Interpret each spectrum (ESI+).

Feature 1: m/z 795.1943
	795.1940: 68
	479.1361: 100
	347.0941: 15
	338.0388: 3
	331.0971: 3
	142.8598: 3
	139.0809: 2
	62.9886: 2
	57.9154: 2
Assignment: C33H40NaO21+; most likely C33H40O21 as [M+Na]+. No structure assigned. Class: Flavonoids. (p = 0.74). Eluted at 241 s.
Candidates for C33H40O21 [M+Na]+, with the chance of each: COc1cc(-c2oc3cc(O)cc(O)c3c(=O)c2OC2OC(CO)C(O)C(OC3OC(CO)C(O)C(O)C3OC3OCC(O)C(O)C3O)C2O)ccc1O (13%); COc1cc(-c2oc3cc(O)cc(O)c3c(=O)c2OC2OC(CO)C(O)C(OC3OC(CO)C(O)C(O)C3O)C2OC2OCC(O)C(O)C2O)ccc1O (6%); COc1cc(O)c2c(=O)c(OC3OC(COC4OC(CO)C(O)C(O)C4O)C(O)C(OC4OCC(O)C(O)C4O)C3O)c(-c3ccc(O)c(O)c3)oc2c1 (6%); other (75%)
Peak formulas, by exact mass: 347.0941 = C12H20NaO10+; 795.1940 = C33H40NaO21+ (precursor)

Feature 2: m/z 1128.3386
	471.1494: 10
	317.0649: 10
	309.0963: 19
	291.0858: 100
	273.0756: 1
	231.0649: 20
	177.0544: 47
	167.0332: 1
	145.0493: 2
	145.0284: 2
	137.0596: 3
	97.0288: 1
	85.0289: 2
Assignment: [M+NH4]+ of C49H58O29; a weak lead is COc1cc(C=CC(=O)OCC2OC(Oc3c(-c4ccc(OC5OC(CO)C(O)C(O)C5O)cc4)oc4cc(OC5OC(CO)C(OC6OC(CO)C(O)C(O)C6O)C(O)C5O)cc(O)c4c3=O)C(O)C(O)C2O)ccc1O or something close to it. (p = 0.50). Eluted at 233 s.
Peak formulas, by exact mass: 177.0544 = C10H9O3+; 231.0649 = C13H11O4+; 291.0858 = C15H15O6+; 309.0963 = C15H17O7+; 317.0649 = C16H13O7+; 471.1494 = C21H27O12+

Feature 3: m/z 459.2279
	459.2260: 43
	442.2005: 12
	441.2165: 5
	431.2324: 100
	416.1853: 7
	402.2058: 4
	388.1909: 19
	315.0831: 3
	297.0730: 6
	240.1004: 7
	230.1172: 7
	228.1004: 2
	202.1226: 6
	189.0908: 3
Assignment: Losses from the precursor: NH3 to 442.2005, CO to 431.2324. Ranked ion formulas (unconfirmed): C20H35N4O6S+ (score 0.63, explains 82%). If right, neutral C20H34N4O6S, [M+H]+. If C20H35N4O6S+: main product ions: 442.2005 C20H32N3O6S+, 441.2165 C20H33N4O5S+, 431.2324 C19H35N4O5S+, 416.1853 C18H30N3O6S+, 388.1909 C17H30N3O5S+, 230.1172 C14H16NO2+, 202.1226 C13H16NO+. Eluted at 286 s.

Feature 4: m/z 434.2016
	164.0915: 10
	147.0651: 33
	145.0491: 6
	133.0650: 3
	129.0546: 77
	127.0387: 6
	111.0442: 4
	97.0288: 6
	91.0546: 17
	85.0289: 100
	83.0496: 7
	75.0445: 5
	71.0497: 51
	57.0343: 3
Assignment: [M+NH4]+ of C19H28O10; a weak lead is CC1OC(OC2C(OCc3ccccc3)OC(CO)C(O)C2O)C(O)C(O)C1O or something close to it. (p = 0.52). Eluted at 234 s.
Candidates for C19H28O10 [M+NH4]+, with the chance of each: hydrangeifolin I, CC1OC(OCC2OC(OCc3ccccc3)C(O)C(O)C2O)C(O)C(O)C1O (15%); CC1OC(OC2C(OCc3ccccc3)OC(CO)C(O)C2O)C(O)C(O)C1O (12%); other (73%)
Peak formulas, by exact mass: 71.0497 = C4H7O+; 75.0445 = C3H7O2+; 83.0496 = C5H7O+; 85.0289 = C4H5O2+; 91.0546 = C7H7+; 97.0288 = C5H5O2+; 111.0442 = C6H7O2+; 127.0387 = C6H7O3+; 129.0546 = C6H9O3+; 145.0491 = C6H9O4+; 147.0651 = C6H11O4+; 164.0915 = C6H14NO4+

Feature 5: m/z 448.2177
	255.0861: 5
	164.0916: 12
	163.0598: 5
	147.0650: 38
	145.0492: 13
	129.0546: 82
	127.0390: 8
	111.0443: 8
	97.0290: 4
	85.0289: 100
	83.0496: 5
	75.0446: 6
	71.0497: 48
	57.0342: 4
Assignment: [M+NH4]+ of C20H30O10; a weak lead is CC1OC(OC2C(O)C(CO)OC(OCCc3ccccc3)C2O)C(O)C(O)C1O or something close to it. (p = 0.52). Eluted at 256 s.
Candidates for C20H30O10 [M+NH4]+, with the chance of each: 2-Phenylethyl D-rutinoside, CC1OC(OCC2OC(OCCc3ccccc3)C(O)C(O)C2O)C(O)C(O)C1O (30%); CC1OC(OC2C(O)C(CO)OC(OCCc3ccccc3)C2O)C(O)C(O)C1O (5%); CC1OC(OC2C(OCCc3ccccc3)OC(CO)C(O)C2O)C(O)C(O)C1O (4%); other (61%)
Peak formulas, by exact mass: 71.0497 = C4H7O+; 75.0446 = C3H7O2+; 83.0496 = C5H7O+; 85.0289 = C4H5O2+; 97.0290 = C5H5O2+; 111.0443 = C6H7O2+; 127.0390 = C6H7O3+; 129.0546 = C6H9O3+; 145.0492 = C6H9O4+; 147.0650 = C6H11O4+; 163.0598 = C6H11O5+; 164.0916 = C6H14NO4+; 255.0861 = C12H15O6+

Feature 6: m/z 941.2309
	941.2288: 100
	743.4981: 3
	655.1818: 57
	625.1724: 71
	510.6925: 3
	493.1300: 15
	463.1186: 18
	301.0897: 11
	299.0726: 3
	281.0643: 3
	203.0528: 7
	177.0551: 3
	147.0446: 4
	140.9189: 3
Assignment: Ion formula probably C42H46NaO23+. Class: Flavonoids. (p = 0.61). Eluted at 266 s.
Peak formulas, by exact mass: 147.0446 = C9H7O2+; 177.0551 = C10H9O3+; 203.0528 = C6H12NaO6+; 301.0897 = C11H18NaO8+; 463.1186 = C29H19O6+; 941.2288 = C42H46NaO23+ (precursor)

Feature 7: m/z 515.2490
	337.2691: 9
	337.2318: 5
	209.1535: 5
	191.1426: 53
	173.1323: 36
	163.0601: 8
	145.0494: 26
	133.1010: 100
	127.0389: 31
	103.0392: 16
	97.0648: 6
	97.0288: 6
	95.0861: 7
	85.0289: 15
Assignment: C25H39O11+; most likely C25H38O11 as [M+H]+. No structure assigned. This scan alone may not settle the call. (p = 0.75). Eluted at 278 s.
Candidates for C25H38O11 [M+H]+, with the chance of each: CC1=CC(=O)CC(C)(C)C1C=CC(C)OC1OC(CO)C(O)C(OC(=O)CC(C)(O)CC(=O)O)C1O (in silico) (7%); CC1=CC(=O)CC(C)(C)C1C=CC(C)OC1OC(COC(=O)CC(C)(O)CC(=O)O)C(O)C(O)C1O (in silico) (7%); other (86%)
Peak formulas, by exact mass: 85.0289 = C4H5O2+; 95.0861 = C7H11+; 97.0288 = C5H5O2+; 97.0648 = C6H9O+; 103.0392 = C4H7O3+; 127.0389 = C6H7O3+; 133.1010 = C10H13+; 145.0494 = C6H9O4+; 163.0601 = C6H11O5+; 173.1323 = C13H17+; 191.1426 = C13H19O+; 209.1535 = C13H21O2+

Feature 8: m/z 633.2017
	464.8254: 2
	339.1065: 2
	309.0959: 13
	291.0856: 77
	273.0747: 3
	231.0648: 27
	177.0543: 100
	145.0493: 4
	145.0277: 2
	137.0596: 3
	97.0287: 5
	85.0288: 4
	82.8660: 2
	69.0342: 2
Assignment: Ion formula probably C27H37O17+. (p = 0.78). Eluted at 261 s.
Peak formulas, by exact mass: 85.0288 = C4H5O2+; 97.0287 = C5H5O2+; 145.0493 = C6H9O4+; 177.0543 = C10H9O3+; 231.0648 = C13H11O4+; 291.0856 = C15H15O6+; 309.0959 = C15H17O7+

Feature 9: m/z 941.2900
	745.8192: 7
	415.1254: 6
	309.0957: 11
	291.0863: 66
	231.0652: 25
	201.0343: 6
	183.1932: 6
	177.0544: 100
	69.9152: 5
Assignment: Ion formula probably C42H53O24+. (p = 0.54). Eluted at 263 s.
Peak formulas, by exact mass: 177.0544 = C10H9O3+; 231.0652 = C13H11O4+; 291.0863 = C15H15O6+; 309.0957 = C15H17O7+; 415.1254 = C18H23O11+

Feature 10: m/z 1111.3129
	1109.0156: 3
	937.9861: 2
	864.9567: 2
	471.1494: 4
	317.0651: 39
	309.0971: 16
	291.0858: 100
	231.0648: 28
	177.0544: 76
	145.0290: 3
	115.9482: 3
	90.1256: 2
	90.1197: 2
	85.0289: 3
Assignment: [M+H]+ of C49H58O29; a weak lead is COc1cc(C=CC(=O)OCC2OC(Oc3c(-c4ccc(OC5OC(CO)C(O)C(O)C5O)cc4)oc4cc(OC5OC(CO)C(OC6OC(CO)C(O)C(O)C6O)C(O)C5O)cc(O)c4c3=O)C(O)C(O)C2O)ccc1O or something close to it. Class: Flavonoids. (p = 0.53). Eluted at 255 s.
Peak formulas, by exact mass: 177.0544 = C10H9O3+; 231.0648 = C13H11O4+; 291.0858 = C15H15O6+; 309.0971 = C15H17O7+; 317.0651 = C16H13O7+; 471.1494 = C21H27O12+

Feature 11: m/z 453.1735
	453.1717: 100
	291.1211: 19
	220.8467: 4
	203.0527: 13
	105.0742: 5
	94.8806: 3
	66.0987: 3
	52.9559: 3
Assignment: Ion formula probably C20H30NaO10+. (p = 0.83). Eluted at 286 s.
Candidates for C20H30O10 [M+Na]+, with the chance of each: CC(C=CC(=O)O)=CC=CCC(OC1OC(CO)C(O)C(O)C1O)C(C)CC(=O)O (14%); CC=C1C(OC2OC(CO)C(O)C(O)C2O)OC=C(C(C)=O)C1CC(=O)OCCC (7%); CC12COC(C)(CC(OC3OC(CO)C(O)C(O)C3O)C1)C2(O)C=CC=CC(=O)O (5%); other (74%)
Peak formulas, by exact mass: 203.0527 = C6H12NaO6+; 291.1211 = C14H20NaO5+; 453.1717 = C20H30NaO10+ (precursor)

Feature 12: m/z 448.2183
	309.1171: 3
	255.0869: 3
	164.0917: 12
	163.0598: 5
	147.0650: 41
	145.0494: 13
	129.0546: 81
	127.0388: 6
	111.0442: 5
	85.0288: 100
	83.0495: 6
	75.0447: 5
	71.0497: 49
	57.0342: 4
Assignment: [M+NH4]+ of C20H30O10; a weak lead is CC1OC(OC2C(O)C(CO)OC(OCCc3ccccc3)C2O)C(O)C(O)C1O or something close to it. (p = 0.52). Eluted at 256 s.
Candidates for C20H30O10 [M+NH4]+, with the chance of each: 2-Phenylethyl D-rutinoside, CC1OC(OCC2OC(OCCc3ccccc3)C(O)C(O)C2O)C(O)C(O)C1O (30%); CC1OC(OC2C(O)C(CO)OC(OCCc3ccccc3)C2O)C(O)C(O)C1O (5%); CC1OC(OC2C(OCCc3ccccc3)OC(CO)C(O)C2O)C(O)C(O)C1O (4%); other (61%)
Peak formulas, by exact mass: 57.0342 = C3H5O+; 71.0497 = C4H7O+; 75.0447 = C3H7O2+; 83.0495 = C5H7O+; 85.0288 = C4H5O2+; 111.0442 = C6H7O2+; 127.0388 = C6H7O3+; 129.0546 = C6H9O3+; 145.0494 = C6H9O4+; 147.0650 = C6H11O4+; 163.0598 = C6H11O5+; 164.0917 = C6H14NO4+

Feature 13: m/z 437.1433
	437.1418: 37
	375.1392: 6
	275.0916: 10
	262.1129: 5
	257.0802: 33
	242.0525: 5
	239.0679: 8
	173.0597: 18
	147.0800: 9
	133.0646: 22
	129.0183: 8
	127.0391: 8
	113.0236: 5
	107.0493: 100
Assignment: C21H25O10+; most likely C21H24O10 as [M+H]+. No structure assigned. (p = 0.70). Eluted at 275 s.
Peak formulas, by exact mass: 107.0493 = C7H7O+; 113.0236 = C5H5O3+; 127.0391 = C6H7O3+; 129.0183 = C5H5O4+; 133.0646 = C9H9O+; 147.0800 = C10H11O+; 173.0597 = C11H9O2+; 257.0802 = C15H13O4+; 275.0916 = C15H15O5+; 437.1418 = C21H25O10+ (precursor)

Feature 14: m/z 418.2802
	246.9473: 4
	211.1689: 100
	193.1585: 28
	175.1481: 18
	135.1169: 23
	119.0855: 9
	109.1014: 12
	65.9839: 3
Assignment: C21H40NO7+; most likely C21H36O7 as [M+NH4]+. No structure assigned. (p = 0.86). Eluted at 288 s.
Peak formulas, by exact mass: 109.1014 = C8H13+; 119.0855 = C9H11+; 135.1169 = C10H15+; 175.1481 = C13H19+; 193.1585 = C13H21O+; 211.1689 = C13H23O2+

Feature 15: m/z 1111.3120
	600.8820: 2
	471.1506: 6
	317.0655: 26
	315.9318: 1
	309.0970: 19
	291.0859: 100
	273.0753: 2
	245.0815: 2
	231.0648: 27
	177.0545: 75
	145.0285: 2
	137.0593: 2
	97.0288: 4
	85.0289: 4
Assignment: [M+H]+ of C49H58O29; a weak lead is COc1cc(C=CC(=O)OCC2OC(Oc3c(-c4ccc(OC5OC(CO)C(O)C(O)C5O)cc4)oc4cc(OC5OC(CO)C(OC6OC(CO)C(O)C(O)C6O)C(O)C5O)cc(O)c4c3=O)C(O)C(O)C2O)ccc1O or something close to it. Class: Flavonoids. (p = 0.53). Eluted at 234 s.
Peak formulas, by exact mass: 177.0545 = C10H9O3+; 231.0648 = C13H11O4+; 291.0859 = C15H15O6+; 309.0970 = C15H17O7+; 317.0655 = C16H13O7+; 471.1506 = C21H27O12+

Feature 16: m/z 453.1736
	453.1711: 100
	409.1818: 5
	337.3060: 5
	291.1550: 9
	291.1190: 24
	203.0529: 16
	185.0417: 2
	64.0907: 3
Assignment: Composition C20H30NaO10+; not identified further. This scan alone may not settle the call. Eluted at 285 s.

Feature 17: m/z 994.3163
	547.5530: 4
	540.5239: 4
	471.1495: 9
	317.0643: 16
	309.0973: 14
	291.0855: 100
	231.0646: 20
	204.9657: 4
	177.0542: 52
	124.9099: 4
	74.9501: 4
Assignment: Ion formula probably C45H56NO24+. This ion alone may not settle the call. (p = 0.64). Eluted at 262 s.
Peak formulas, by exact mass: 177.0542 = C10H9O3+; 231.0646 = C13H11O4+; 291.0855 = C15H15O6+; 309.0973 = C15H17O7+; 317.0643 = C16H13O7+; 471.1495 = C21H27O12+

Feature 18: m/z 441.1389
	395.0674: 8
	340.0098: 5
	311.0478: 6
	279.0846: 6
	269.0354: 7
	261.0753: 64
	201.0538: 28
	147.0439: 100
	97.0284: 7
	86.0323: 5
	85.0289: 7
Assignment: Ion formula probably C20H25O11+. (p = 0.83). Eluted at 239 s.
Peak formulas, by exact mass: 85.0289 = C4H5O2+; 97.0284 = C5H5O2+; 147.0439 = C9H7O2+; 201.0538 = C12H9O3+; 261.0753 = C14H13O5+

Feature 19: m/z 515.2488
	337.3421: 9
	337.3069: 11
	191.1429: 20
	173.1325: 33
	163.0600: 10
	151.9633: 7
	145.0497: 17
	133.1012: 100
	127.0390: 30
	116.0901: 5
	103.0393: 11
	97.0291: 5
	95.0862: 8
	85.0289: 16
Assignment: C25H39O11+; most likely C25H38O11 as [M+H]+. No structure assigned. This scan alone may not settle the call. (p = 0.73). Eluted at 280 s.
Candidates for C25H38O11 [M+H]+, with the chance of each: CC1=CC(=O)CC(C)(C)C1C=CC(C)OC1OC(CO)C(O)C(OC(=O)CC(C)(O)CC(=O)O)C1O (in silico) (7%); CC1=CC(=O)CC(C)(C)C1C=CC(C)OC1OC(COC(=O)CC(C)(O)CC(=O)O)C(O)C(O)C1O (in silico) (7%); other (86%)
Peak formulas, by exact mass: 85.0289 = C4H5O2+; 95.0862 = C7H11+; 97.0291 = C5H5O2+; 103.0393 = C4H7O3+; 127.0390 = C6H7O3+; 133.1012 = C10H13+; 145.0497 = C6H9O4+; 163.0600 = C6H11O5+; 173.1325 = C13H17+; 191.1429 = C13H19O+

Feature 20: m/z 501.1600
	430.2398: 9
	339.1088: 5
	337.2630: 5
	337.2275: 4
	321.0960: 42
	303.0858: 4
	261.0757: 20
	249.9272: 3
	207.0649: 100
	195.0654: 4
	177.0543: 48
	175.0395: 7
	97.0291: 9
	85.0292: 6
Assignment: Likely Arillatose B, COc1cc(C=CC(=O)OCC2OC(OC3(CO)OC(CO)C(O)C3O)C(O)C(O)C2O)ccc1O or a close isomer (C22H30O14, [M+H-H2O]+). (p = 0.80). Eluted at 256 s.
Peak formulas, by exact mass: 85.0292 = C4H5O2+; 97.0291 = C5H5O2+; 175.0395 = C10H7O3+; 177.0543 = C10H9O3+; 195.0654 = C10H11O4+; 207.0649 = C11H11O4+; 261.0757 = C14H13O5+; 303.0858 = C16H15O6+; 321.0960 = C16H17O7+; 339.1088 = C16H19O8+

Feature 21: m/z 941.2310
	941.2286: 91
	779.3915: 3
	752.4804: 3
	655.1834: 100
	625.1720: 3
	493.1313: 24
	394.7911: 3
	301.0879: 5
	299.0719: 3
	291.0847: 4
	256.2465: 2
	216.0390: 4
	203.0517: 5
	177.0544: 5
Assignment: [M+Na]+ of C42H46O23; a weak lead is CC1OC(Oc2c(-c3ccc(O)c(O)c3)oc3cc(O)cc(O)c3c2=O)C(OC2OC(CO)C(O)C(O)C2O)C(OC2OC(COC(=O)C=Cc3ccc(O)cc3)C(O)C(O)C2O)C1O or something close to it. (p = 0.50). Eluted at 265 s.
Peak formulas, by exact mass: 177.0544 = C10H9O3+; 941.2286 = C42H46NaO23+ (precursor)

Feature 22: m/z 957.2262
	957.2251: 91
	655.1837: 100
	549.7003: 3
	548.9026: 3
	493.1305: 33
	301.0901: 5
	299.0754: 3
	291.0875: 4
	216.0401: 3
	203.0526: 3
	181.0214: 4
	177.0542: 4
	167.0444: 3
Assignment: C42H46NaO24+; most likely C42H46O24 as [M+Na]+. No structure assigned. (p = 0.77). Eluted at 249 s.
Candidates for C42H46O24 [M+Na]+, with the chance of each: O=C(C=Cc1ccc(O)cc1)OCC1OC(OC2C(OC3C(Oc4c(-c5ccc(O)c(O)c5)oc5cc(O)cc(O)c5c4=O)OC(CO)C(O)C3O)OC(CO)C(O)C2O)C(O)C(O)C1O (9%); CC1OC(OCC2OC(Oc3c(-c4ccc(O)c(O)c4)oc4cc(O)cc(O)c4c3=O)C(OC(=O)C=Cc3ccc(O)c(O)c3)C(O)C2O)C(O)C(OC2OC(CO)C(O)C(O)C2O)C1O (in silico) (4%); COc1cc(C=CC(=O)OCC2OC(Oc3c(-c4ccc(O)c(O)c4)oc4cc(O)cc(O)c4c3=O)C(OC3OC(CO)C(O)C(OC4OCC(O)C(O)C4O)C3O)C(O)C2O)ccc1O (in silico) (3%); other (84%)
Peak formulas, by exact mass: 291.0875 = C15H15O6+; 301.0901 = C11H18NaO8+; 957.2251 = C42H46NaO24+ (precursor)

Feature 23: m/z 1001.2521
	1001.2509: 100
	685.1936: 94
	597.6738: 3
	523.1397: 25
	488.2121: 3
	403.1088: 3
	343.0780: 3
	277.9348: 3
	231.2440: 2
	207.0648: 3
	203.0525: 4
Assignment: C44H50NaO25+; most likely C44H50O25 as [M+Na]+. No structure assigned. (p = 0.85). Eluted at 253 s.
Peak formulas, by exact mass: 203.0525 = C6H12NaO6+; 1001.2509 = C44H50NaO25+ (precursor)

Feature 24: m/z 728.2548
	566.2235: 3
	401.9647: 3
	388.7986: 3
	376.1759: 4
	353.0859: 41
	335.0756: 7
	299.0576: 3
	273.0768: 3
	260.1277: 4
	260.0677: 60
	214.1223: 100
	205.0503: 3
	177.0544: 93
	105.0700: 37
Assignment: Fragments with one fitting formula: 105.0700 C8H9+. Ranked ion formulas (unconfirmed): C36H42NO15+ (score 0.45, explains 88%). Eluted at 274 s.

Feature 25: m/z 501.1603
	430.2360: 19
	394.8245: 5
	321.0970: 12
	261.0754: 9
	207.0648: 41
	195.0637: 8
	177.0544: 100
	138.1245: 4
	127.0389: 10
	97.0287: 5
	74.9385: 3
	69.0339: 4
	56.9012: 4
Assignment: Likely Arillatose B, COc1cc(C=CC(=O)OCC2OC(OC3(CO)OC(CO)C(O)C3O)C(O)C(O)C2O)ccc1O or a close isomer (C22H30O14, [M+H-H2O]+). (p = 0.80). Eluted at 257 s.
Peak formulas, by exact mass: 69.0339 = C4H5O+; 97.0287 = C5H5O2+; 127.0389 = C6H7O3+; 177.0544 = C10H9O3+; 207.0648 = C11H11O4+; 261.0754 = C14H13O5+; 321.0970 = C16H17O7+

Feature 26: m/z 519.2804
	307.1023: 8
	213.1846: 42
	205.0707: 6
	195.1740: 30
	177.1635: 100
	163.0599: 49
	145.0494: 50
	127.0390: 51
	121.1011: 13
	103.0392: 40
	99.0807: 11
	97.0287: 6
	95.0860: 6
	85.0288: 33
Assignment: C25H43O11+; most likely C25H42O11 as [M+H]+. No structure assigned. (p = 0.77). Eluted at 297 s.
Peak formulas, by exact mass: 85.0288 = C4H5O2+; 95.0860 = C7H11+; 97.0287 = C5H5O2+; 99.0807 = C6H11O+; 103.0392 = C4H7O3+; 121.1011 = C9H13+; 127.0390 = C6H7O3+; 145.0494 = C6H9O4+; 163.0599 = C6H11O5+; 177.1635 = C13H21+; 195.1740 = C13H23O+; 205.0707 = C8H13O6+; 213.1846 = C13H25O2+; 307.1023 = C12H19O9+

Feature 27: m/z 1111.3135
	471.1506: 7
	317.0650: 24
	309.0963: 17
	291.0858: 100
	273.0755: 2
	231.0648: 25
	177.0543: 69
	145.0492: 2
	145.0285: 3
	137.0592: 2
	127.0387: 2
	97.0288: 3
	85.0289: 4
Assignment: [M+H]+ of C49H58O29; a weak lead is COc1cc(C=CC(=O)OCC2OC(Oc3c(-c4ccc(OC5OC(CO)C(O)C(O)C5O)cc4)oc4cc(OC5OC(CO)C(OC6OC(CO)C(O)C(O)C6O)C(O)C5O)cc(O)c4c3=O)C(O)C(O)C2O)ccc1O or something close to it. (p = 0.53). Eluted at 231 s.
Peak formulas, by exact mass: 177.0543 = C10H9O3+; 231.0648 = C13H11O4+; 291.0858 = C15H15O6+; 309.0963 = C15H17O7+; 317.0650 = C16H13O7+; 471.1506 = C21H27O12+

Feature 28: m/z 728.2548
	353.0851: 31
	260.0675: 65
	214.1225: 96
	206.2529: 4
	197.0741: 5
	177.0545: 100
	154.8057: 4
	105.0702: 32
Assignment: Ranked ion formulas (unconfirmed): C28H46N3O17S+ (score 0.68, explains 91%); C36H42NO15+ (score 0.32, explains 86%). If right, neutral C28H45N3O17S, [M+H]+. If C28H46N3O17S+: fragments: 260.0675 C12H10N3O4+, 214.1225 C14H16NO+, 197.0741 C9H13N2OS+, 177.0545 C10H9O3+, 105.0702 C8H9+. Eluted at 275 s.

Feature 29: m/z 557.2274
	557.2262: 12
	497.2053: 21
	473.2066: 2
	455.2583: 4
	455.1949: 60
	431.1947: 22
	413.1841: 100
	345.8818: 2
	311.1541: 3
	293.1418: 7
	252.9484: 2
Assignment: Losses from the precursor: C2H4O2 to 497.2053. Ranked ion formulas (unconfirmed): C32H33N2O7+ (score 0.09, explains 88%). Eluted at 296 s.

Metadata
Organism: Mesembryanthemum cordifolium
MS platform: Orbitrap Fusion
Setting: botanical garden, adult live plants
Material: flower
Data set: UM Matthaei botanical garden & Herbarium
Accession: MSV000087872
